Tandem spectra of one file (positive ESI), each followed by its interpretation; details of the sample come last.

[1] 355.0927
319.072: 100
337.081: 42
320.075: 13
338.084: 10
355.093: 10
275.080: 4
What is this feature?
Likely formula C18H14N2O6 ([M+H]+, ion C18H15N2O6+). tR 3.7 min.
Peak assignments: 275.080 C17H11N2O2+ loss of CH4O4; 319.072 C18H11N2O4+ loss of 2 H2O; 337.081 C18H13N2O5+ loss of H2O; 355.093 precursor
Ranked candidates for C18H14N2O6 [M+H]+: 17% pyrazolofluostatin B, CC1(O)c2[nH]nc3c(O)c4c(c(c23)C(O)C1O)C(=O)c1cccc(O)c1-4; 83% none of these

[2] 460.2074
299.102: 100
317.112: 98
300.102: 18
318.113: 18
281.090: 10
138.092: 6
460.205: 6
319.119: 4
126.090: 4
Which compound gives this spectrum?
Ion formula probably C23H30N3O7+. tR 3.8 min.
Peak assignments: 126.090 C7H12NO+; 138.092 C8H12NO+; 281.090 C16H13N2O3+; 299.102 C16H15N2O4+; 317.112 C16H17N2O5+; 318.113 C20H16NO3+

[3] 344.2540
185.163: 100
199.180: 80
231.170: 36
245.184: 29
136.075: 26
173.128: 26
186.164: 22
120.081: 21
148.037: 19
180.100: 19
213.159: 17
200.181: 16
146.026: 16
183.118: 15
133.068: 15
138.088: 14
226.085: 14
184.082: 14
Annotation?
Ion formula probably C17H34N3O4+. A better scan would help confirm this. tR 3.7 min.
Peak assignments: 120.081 C8H10N+; 136.075 C8H10NO+; 138.088 C3H12N3O3+; 173.128 C8H17N2O2+; 180.100 C10H14NO2+; 185.163 C10H21N2O+; 199.180 C11H23N2O+; 213.159 C11H21N2O2+; 231.170 C11H23N2O3+; 245.184 C12H25N2O3+ loss of C5H9NO
Ranked candidates for C17H33N3O4 [M+H]+: 17% Val-Ile-Ile, CCC(C)C(NC(=O)C(NC(=O)C(N)C(C)C)C(C)CC)C(=O)O; 13% Val-Leu-Ile, CCC(C)C(NC(=O)C(CC(C)C)NC(=O)C(N)C(C)C)C(=O)O; 5% Val-Ile-Leu, CCC(C)C(NC(=O)C(N)C(C)C)C(=O)NC(CC(C)C)C(=O)O; 65% none of these

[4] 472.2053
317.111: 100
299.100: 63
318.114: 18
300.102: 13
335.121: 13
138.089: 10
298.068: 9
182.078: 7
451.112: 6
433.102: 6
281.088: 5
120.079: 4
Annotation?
Ion formula probably C24H30N3O7+. tR 3.9 min.
Peak assignments: 120.079 C8H10N+; 298.068 C16H12NO5+; 299.100 C16H15N2O4+; 317.111 C16H17N2O5+; 335.121 C16H19N2O6+

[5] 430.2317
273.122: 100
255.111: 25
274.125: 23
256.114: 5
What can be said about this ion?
Likely formula C23H31N3O5 ([M+H]+, ion C23H32N3O5+). tR 4.0 min.
Peak assignments: 255.111 C15H15N2O2+; 273.122 C15H17N2O3+

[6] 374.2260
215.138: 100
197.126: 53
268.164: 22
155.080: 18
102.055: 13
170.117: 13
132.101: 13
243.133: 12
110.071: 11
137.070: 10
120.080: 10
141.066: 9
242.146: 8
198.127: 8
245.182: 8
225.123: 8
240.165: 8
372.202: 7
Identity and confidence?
Likely formula C17H31N3O6 ([M+H]+, ion C17H32N3O6+). tR 3.5 min.
Peak assignments: 102.055 C4H8NO2+; 110.071 C5H8N3+; 120.080 C8H10N+; 132.101 C6H14NO2+; 137.070 C7H9N2O+; 141.066 C6H9N2O2+; 155.080 C7H11N2O2+; 170.117 C9H16NO2+; 197.126 C10H17N2O2+; 215.138 C10H19N2O3+; 225.123 C11H17N2O3+; 243.133 C11H19N2O4+; 268.164 C13H22N3O3+

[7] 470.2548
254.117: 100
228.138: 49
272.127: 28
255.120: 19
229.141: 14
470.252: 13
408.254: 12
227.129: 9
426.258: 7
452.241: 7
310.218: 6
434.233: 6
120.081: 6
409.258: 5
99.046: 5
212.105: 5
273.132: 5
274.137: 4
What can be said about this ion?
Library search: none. Candidate ion formulas, none certain: C27H36NO6+, score 0.45. Fragments with one fitting formula: 120.081 C8H10N+. tR 3.7 min.

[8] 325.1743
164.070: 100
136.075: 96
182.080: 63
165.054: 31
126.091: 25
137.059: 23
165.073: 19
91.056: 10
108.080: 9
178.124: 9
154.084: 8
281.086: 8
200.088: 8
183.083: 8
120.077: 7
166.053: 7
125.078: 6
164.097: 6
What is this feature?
Ion formula probably C16H25N2O5+. The call may need more than this one scan. tR 3.8 min.
Peak assignments: 108.080 C7H10N+; 126.091 C7H12NO+; 136.075 C8H10NO+; 137.059 C8H9O2+; 154.084 C8H12NO2+; 164.070 C9H10NO2+; 165.054 C9H9O3+; 182.080 C9H12NO3+

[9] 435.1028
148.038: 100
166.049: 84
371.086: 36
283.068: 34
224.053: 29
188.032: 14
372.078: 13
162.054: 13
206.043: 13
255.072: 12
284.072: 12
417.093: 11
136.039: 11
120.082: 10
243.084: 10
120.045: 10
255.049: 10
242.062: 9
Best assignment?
Likely formula C19H18N2O10 ([M+H]+, ion C19H19N2O10+). tR 3.9 min.
Peak assignments: 120.045 C7H6NO+; 136.039 C7H6NO2+; 148.038 C8H6NO2+; 162.054 C9H8NO2+; 166.049 C8H8NO3+; 188.032 C10H6NO3+; 206.043 C10H8NO4+; 224.053 C10H10NO5+; 243.084 C11H15O6+; 255.049 C11H11O7+; 283.068 C15H11N2O4+; 371.086 C18H15N2O7+ loss of CH2O2 + H2O; 417.093 C19H17N2O9+ loss of H2O

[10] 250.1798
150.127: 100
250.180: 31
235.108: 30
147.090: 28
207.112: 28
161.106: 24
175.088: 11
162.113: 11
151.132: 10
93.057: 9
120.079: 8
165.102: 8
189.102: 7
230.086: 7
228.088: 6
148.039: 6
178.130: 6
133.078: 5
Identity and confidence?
Ion formula C15H24NO2+; adduct and structure open. Some main peaks are unassigned, so the spectrum may be mixed. tR 3.7 min.

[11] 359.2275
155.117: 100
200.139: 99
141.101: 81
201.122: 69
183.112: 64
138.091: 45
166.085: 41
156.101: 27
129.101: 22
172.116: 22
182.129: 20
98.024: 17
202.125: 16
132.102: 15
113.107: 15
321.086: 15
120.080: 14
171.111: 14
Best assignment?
Tentatively Asn-Ile-Leu, CCC(C)C(NC(=O)C(N)CC(N)=O)C(=O)NC(CC(C)C)C(=O)O or a related isomer (C16H30N4O5, [M+H]+). tR 3.5 min.
Peak assignments: 98.024 C4H4NO2+; 113.107 C6H13N2+; 120.080 C8H10N+; 129.101 C6H13N2O+; 132.102 C6H14NO2+; 138.091 C8H12NO+; 141.101 C7H13N2O+; 155.117 C8H15N2O+; 156.101 C8H14NO2+; 166.085 C9H12NO2+; 171.111 C8H15N2O2+; 183.112 C9H15N2O2+; 200.139 C9H18N3O2+; 201.122 C9H17N2O3+

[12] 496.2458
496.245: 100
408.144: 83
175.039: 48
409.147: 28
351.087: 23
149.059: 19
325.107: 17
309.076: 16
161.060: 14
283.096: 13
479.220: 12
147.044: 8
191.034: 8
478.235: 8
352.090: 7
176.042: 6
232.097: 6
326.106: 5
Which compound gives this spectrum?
Likely formula C27H33N3O6 ([M+H]+, ion C27H34N3O6+). A better scan would help confirm this. tR 3.7 min.
Peak assignments: 147.044 C9H7O2+; 149.059 C9H9O2+; 161.060 C10H9O2+; 175.039 C10H7O3+; 191.034 C10H7O4+; 232.097 C13H14NO3+; 283.096 C17H15O4+; 309.076 C18H13O5+; 325.107 C19H17O5+; 351.087 C20H15O6+; 408.144 C23H22NO6+ loss of C4H12N2; 478.235 C27H32N3O5+ loss of H2O; 496.245 precursor
Ranked candidates for C27H33N3O6 [M+H]+: 6% COc1ccc2cc1Oc1cc(cc(OC)c1O)C=CC(=O)NCCCCNCCCNC(=O)C=C2; 4% COc1cc2ccc1Oc1cc(cc(OC)c1O)C=CC(=O)NCCCCNCCCNC(=O)C=C2 (in silico); 3% COc1c2ccc(c1OC)Oc1cc(ccc1O)C=CC(=O)NCCCNCCCCNC(=O)C=C2; 87% none of these

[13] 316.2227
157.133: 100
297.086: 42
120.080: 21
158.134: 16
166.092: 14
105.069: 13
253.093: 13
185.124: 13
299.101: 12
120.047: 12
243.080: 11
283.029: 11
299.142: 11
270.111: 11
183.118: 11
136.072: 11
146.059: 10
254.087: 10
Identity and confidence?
Ion formula probably C20H30NO2+. A better scan would help confirm this. Some main peaks are unassigned, so the spectrum may be mixed. tR 3.6 min.

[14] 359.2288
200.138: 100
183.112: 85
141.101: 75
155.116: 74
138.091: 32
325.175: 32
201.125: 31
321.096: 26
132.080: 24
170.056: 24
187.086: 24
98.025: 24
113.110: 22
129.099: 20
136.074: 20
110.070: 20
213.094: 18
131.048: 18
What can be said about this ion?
Tentatively Asn-Ile-Leu, CCC(C)C(NC(=O)C(N)CC(N)=O)C(=O)NC(CC(C)C)C(=O)O or a related isomer (C16H30N4O5, [M+H]+). A better scan would help confirm this. tR 3.5 min.
Peak assignments: 110.070 C5H8N3+; 131.048 C9H7O+; 132.080 C9H10N+; 136.074 C8H10NO+; 138.091 C8H12NO+; 141.101 C7H13N2O+; 155.116 C8H15N2O+; 170.056 C6H8N3O3+; 183.112 C9H15N2O2+; 187.086 C11H11N2O+; 200.138 C9H18N3O2+; 201.125 C14H17O+

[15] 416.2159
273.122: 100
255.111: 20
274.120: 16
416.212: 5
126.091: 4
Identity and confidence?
Ion formula probably C22H30N3O5+. tR 4.0 min.
Peak assignments: 126.091 C7H12NO+; 255.111 C15H15N2O2+; 273.122 C15H17N2O3+; 274.120 C19H16NO+; 416.212 precursor

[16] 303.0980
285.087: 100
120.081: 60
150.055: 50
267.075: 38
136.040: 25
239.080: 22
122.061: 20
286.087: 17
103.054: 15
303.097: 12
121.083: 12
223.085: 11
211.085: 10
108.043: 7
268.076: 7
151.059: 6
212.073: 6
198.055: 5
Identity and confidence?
Likely formula C15H14N2O5 ([M+H]+, ion C15H15N2O5+). tR 3.6 min.
Peak assignments: 103.054 C8H7+; 108.043 C6H6NO+; 120.081 C8H10N+; 122.061 C7H8NO+; 136.040 C7H6NO2+; 150.055 C8H8NO2+; 198.055 C12H8NO2+; 211.085 C13H11N2O+ loss of C2H4O4; 223.085 C14H11N2O+ loss of CH4O4; 239.080 C14H11N2O2+ loss of CH2O2 + H2O; 267.075 C15H11N2O3+ loss of 2 H2O; 285.087 C15H13N2O4+ loss of H2O; 303.097 precursor

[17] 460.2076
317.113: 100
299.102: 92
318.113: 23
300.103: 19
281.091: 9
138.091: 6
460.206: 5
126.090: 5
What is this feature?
Ion formula probably C23H30N3O7+. A better scan would help confirm this. tR 3.8 min.
Peak assignments: 126.090 C7H12NO+; 138.091 C8H12NO+; 281.091 C16H13N2O3+; 299.102 C16H15N2O4+; 318.113 C20H16NO3+; 460.206 precursor

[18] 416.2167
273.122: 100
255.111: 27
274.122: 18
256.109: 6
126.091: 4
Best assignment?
Ion formula probably C22H30N3O5+. tR 3.9 min.
Peak assignments: 126.091 C7H12NO+; 255.111 C15H15N2O2+; 273.122 C15H17N2O3+

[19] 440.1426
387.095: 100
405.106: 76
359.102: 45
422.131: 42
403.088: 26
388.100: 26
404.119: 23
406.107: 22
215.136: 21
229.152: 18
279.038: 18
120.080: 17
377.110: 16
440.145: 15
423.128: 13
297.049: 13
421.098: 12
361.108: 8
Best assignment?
Likely formula C22H21N3O7 ([M+H]+, ion C22H22N3O7+). tR 4.0 min.
Peak assignments: 120.080 C8H10N+; 297.049 C15H9N2O5+; 359.102 C21H15N2O4+ loss of CH7NO3; 377.110 C21H17N2O5+ loss of CH5NO2; 387.095 C22H15N2O5+ loss of 2 H2O + NH3; 404.119 C22H18N3O5+ loss of 2 H2O; 405.106 C22H17N2O6+ loss of H2O + NH3; 422.131 C22H20N3O6+ loss of H2O; 440.145 precursor

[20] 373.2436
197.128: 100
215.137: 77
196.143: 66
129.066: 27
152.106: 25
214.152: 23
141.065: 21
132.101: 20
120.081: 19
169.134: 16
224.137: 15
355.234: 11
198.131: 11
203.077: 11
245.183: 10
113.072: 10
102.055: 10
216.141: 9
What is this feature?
Tentatively Gln-Ile-Leu, CCC(C)C(NC(=O)C(N)CCC(N)=O)C(=O)NC(CC(C)C)C(=O)O or a related isomer (C17H32N4O5, [M+H]+). tR 3.4 min.
Peak assignments: 102.055 C4H8NO2+; 120.081 C8H10N+; 129.066 C5H9N2O2+; 132.101 C6H14NO2+; 141.065 C6H9N2O2+; 152.106 C9H14NO+; 169.134 C9H17N2O+; 196.143 C10H18N3O+; 197.128 C10H17N2O2+; 203.077 C6H11N4O4+; 214.152 C10H20N3O2+; 215.137 C10H19N2O3+; 224.137 C11H18N3O2+; 245.183 C12H25N2O3+; 355.234 C17H31N4O4+ loss of H2O

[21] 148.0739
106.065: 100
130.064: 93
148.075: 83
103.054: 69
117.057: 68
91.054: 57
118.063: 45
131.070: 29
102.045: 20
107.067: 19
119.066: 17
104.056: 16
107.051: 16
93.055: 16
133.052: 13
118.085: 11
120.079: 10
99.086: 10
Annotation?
[M+H]+ of C9H9NO, probably O=C1CCc2ccccc2N1. tR 3.9 min.
Peak assignments: 91.054 C7H7+ benzyl/tropylium; 103.054 C8H7+ loss of CH3NO; 106.065 C7H8N+ loss of C2H2O; 130.064 C9H8N+ loss of H2O; 148.075 precursor
Ranked candidates for C9H9NO [M+H]+: 71% O=C1CCc2ccccc2N1; 5% 1,4-dihydroquinolin-3-ol, OC1=CNc2ccccc2C1; 24% none of these

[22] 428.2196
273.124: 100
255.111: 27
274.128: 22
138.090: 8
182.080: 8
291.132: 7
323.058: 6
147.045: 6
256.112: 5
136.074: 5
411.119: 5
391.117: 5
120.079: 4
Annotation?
Ion formula C23H30N3O5+; adduct and structure open. A better scan would help confirm this. tR 3.7 min.
Peak assignments: 120.079 C8H10N+; 136.074 C8H10NO+; 138.090 C8H12NO+; 182.080 C9H12NO3+; 255.111 C15H15N2O2+; 291.132 C15H19N2O4+

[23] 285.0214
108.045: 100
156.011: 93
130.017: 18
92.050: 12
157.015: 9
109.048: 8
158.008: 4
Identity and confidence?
[M+H]+ of C10H9ClN4O2S, probably Sulfachloropyridazine, Nc1ccc(S(=O)(=O)Nc2ccc(Cl)nn2)cc1. Likely class: Benzene and substituted derivatives. tR 3.6 min.
Peak assignments: 92.050 C6H6N+; 108.045 C6H6NO+; 130.017 C4H5ClN3+; 156.011 C6H6NO2S+
Ranked candidates for C10H9ClN4O2S [M+H]+: 88% Sulfachloropyridazine, Nc1ccc(S(=O)(=O)Nc2ccc(Cl)nn2)cc1; 4% Sulfaclozine, Nc1ccc(S(=O)(=O)Nc2cncc(Cl)n2)cc1; 8% none of these

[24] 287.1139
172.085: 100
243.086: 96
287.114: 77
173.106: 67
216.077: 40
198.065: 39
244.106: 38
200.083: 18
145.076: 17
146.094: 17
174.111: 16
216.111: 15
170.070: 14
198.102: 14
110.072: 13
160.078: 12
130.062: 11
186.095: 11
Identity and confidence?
[M+H]+ of C14H14N4O3, probably 10-(2-hydroxyethyl)-7,8-dimethylbenzo[g]pteridine-2,4-dione, Cc1cc2nc3c(=O)[nH]c(=O)nc-3n(CCO)c2cc1C. tR 3.5 min.
Peak assignments: 145.076 C9H9N2+; 146.094 C10H12N+; 170.070 C10H8N3+; 172.085 C10H10N3+; 173.106 C11H13N2+; 198.065 C11H8N3O+ loss of C3H7NO2; 198.102 C12H12N3+ loss of C2H3NO3; 216.111 C12H14N3O+ loss of C2HNO2; 243.086 C12H11N4O2+ loss of C2H4O; 244.106 C13H14N3O2+ loss of HNCO; 287.114 precursor
Ranked candidates for C14H14N4O3 [M+H]+: 75% 10-(2-hydroxyethyl)-7,8-dimethylbenzo[g]pteridine-2,4-dione, Cc1cc2nc3c(=O)[nH]c(=O)nc-3n(CCO)c2cc1C; 25% none of these

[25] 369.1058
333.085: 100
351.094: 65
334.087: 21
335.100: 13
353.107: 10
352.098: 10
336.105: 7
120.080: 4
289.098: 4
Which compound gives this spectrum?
Likely formula C19H16N2O6 ([M+H]+, ion C19H17N2O6+). tR 4.0 min.
Peak assignments: 120.080 C8H10N+; 289.098 C18H13N2O2+ loss of CH4O4; 333.085 C19H13N2O4+ loss of 2 H2O; 351.094 C19H15N2O5+ loss of H2O

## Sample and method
Organism or sample type: Homo sapiens
Instrument: maXis
Study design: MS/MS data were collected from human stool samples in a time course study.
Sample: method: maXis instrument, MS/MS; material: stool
Title: Human Stool Study from Human Stool
Tags: Human, Time Course, Stool
Repository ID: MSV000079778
